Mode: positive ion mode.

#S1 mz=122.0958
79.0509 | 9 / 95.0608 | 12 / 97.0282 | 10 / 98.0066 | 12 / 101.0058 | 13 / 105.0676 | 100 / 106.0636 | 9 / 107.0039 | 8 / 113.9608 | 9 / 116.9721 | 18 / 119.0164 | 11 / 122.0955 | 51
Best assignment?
The ion is C8H12N+. Retention 12.2 min.

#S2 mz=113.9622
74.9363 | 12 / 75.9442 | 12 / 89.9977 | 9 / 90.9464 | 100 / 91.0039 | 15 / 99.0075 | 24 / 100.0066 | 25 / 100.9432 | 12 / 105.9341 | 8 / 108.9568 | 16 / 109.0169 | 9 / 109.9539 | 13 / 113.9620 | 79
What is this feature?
Likely inorganic or metal-containing ion. Retention 12.2 min.

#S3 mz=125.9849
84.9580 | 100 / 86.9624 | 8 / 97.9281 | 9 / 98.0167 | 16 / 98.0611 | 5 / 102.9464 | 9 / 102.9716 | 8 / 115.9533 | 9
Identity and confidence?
Probably not a sample metabolite as such: calcium adduct ion, CaC3H4NO2+. This scan alone may not settle the call. Retention 12.3 min.

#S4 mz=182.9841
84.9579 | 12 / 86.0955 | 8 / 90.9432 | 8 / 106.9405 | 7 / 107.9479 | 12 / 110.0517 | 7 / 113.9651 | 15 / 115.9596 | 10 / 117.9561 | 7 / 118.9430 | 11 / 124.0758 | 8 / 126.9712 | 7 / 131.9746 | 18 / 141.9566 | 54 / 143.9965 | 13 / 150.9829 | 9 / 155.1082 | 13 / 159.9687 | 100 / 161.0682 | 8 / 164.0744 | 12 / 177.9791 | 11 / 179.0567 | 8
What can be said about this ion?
Likely inorganic or metal-containing ion. This scan alone may not settle the call. Retention 12.4 min.

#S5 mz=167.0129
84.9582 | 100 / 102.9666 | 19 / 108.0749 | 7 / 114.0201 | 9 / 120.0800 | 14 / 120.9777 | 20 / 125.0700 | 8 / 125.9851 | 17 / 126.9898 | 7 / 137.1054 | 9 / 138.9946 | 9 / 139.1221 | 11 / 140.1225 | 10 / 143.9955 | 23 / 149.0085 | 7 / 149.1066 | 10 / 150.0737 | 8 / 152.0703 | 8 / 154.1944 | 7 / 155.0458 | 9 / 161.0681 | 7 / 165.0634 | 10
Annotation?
Likely inorganic or metal-containing ion. Retention 12.4 min.

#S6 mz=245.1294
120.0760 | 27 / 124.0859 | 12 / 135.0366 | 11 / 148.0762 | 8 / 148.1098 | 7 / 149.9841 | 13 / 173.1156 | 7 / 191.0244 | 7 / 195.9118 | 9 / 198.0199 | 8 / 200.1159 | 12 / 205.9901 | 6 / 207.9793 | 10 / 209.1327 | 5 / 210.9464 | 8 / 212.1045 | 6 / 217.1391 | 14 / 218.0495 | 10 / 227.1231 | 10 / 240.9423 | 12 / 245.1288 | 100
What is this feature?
Tentative composition C14H17N2O2+. This scan alone may not settle the call. Some main peaks are unassigned, so the spectrum may be mixed. Retention 12.5 min.

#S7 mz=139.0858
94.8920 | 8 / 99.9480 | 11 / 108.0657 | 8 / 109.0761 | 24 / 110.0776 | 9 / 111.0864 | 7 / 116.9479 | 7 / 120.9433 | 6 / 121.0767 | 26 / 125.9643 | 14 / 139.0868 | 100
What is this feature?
Tentative composition C7H11N2O+. Retention 12.5 min.

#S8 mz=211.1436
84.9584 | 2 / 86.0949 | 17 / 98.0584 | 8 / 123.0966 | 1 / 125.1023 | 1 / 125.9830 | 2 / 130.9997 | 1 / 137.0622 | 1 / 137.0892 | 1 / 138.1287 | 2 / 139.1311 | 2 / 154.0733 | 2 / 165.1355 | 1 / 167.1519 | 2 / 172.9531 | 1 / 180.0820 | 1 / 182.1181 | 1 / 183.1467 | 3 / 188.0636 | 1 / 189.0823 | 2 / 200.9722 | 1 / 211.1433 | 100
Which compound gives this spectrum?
Tentative composition C11H19N2O2+. Class: Carboxylic acids and derivatives. Retention 12.5 min.
Peak assignments: 86.0949: C5H12N+; 98.0584: C5H8NO+; 138.1287: C9H16N+; 167.1519: C10H19N2+; 182.1181: C10H16NO2+; 183.1467: C10H19N2O+; 211.1433: C11H19N2O2+ precursor

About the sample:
Species: Enterococcus durans
MS platform: maXis 4G
Study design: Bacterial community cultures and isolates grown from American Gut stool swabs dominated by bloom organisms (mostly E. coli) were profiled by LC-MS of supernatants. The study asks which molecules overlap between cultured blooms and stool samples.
Material: culture supernatant
Extract: solid-phase extraction, methanol eluate
Medium: tryptic soy broth
Dataset: AMG Bloom Attack
